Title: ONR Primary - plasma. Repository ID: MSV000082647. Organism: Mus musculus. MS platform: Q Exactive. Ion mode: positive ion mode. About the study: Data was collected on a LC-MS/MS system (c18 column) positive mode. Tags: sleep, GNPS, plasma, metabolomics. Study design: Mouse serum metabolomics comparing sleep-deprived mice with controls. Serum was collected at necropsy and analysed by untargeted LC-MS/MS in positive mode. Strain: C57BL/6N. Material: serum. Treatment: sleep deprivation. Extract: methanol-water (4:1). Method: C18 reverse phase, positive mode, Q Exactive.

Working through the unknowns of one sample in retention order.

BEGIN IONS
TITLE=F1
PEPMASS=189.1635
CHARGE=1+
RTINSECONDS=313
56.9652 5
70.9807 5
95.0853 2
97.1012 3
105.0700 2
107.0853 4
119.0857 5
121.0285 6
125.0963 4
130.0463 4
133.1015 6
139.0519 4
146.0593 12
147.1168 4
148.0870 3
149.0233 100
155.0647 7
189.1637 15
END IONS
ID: Composition C14H21+; not identified further. Possibly formed in the source. Much of the strong signal is not assigned to this ion.

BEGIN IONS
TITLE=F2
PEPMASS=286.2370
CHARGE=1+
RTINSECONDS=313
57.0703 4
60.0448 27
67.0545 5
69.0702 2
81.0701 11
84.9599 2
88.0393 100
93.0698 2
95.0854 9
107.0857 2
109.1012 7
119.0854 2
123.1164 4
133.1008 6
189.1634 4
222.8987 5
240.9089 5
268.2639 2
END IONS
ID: Formula candidates: C16H32NO3+ (83% of fragment height). The first would be C16H31NO3 as [M+H]+. Assuming C16H32NO3+: fragments: 133.1008 C10H13+, 109.1012 C8H13+, 95.0854 C7H11+, 88.0393 C3H6NO2+, 81.0701 C6H9+, 67.0545 C5H7+, 60.0448 C2H6NO+. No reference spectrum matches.

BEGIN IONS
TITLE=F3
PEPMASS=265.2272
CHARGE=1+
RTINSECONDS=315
57.0704 4 C4H9+
67.0546 2 C5H7+ (C11H22N2O lost)
69.0450 13 C3H5N2+ (C13H24O lost)
69.0702 2 C5H9+ (C11H20N2O lost)
71.0858 3 C5H11+ (C11H18N2O lost)
81.0700 4 C6H9+ (C10H20N2O lost)
83.0857 2 C6H11+ (C10H18N2O lost)
85.1014 3 C6H13+ (C10H16N2O lost)
93.0698 1 C7H9+ (C9H20N2O lost)
95.0855 7 C7H11+ (C9H18N2O lost)
97.1011 1 C7H13+ (C9H16N2O lost)
109.1012 3 C8H13+ (C8H16N2O lost)
121.1011 1 C9H13+ (C7H16N2O lost)
133.1013 1 C10H13+ (C6H16N2O lost)
149.0961 1 C10H13O+ (C6H16N2 lost)
197.1897 2 C13H25O+ (C3H4N2 lost)
246.2217 1
265.2272 100 C16H29N2O+ (precursor)
END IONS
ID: Ion C16H29N2O+, likely [M+H]+ of C16H28N2O; structure open. Estimated probability 0.85.
Possible structures for C16H28N2O [M+H]+ (probability): 9% CCCCCCCCCCC(=O)CCn1ccnc1 (in silico); 9% 1-imidazol-1-yltridecan-1-one, CCCCCCCCCCCCC(=O)n1ccnc1; 82% something else
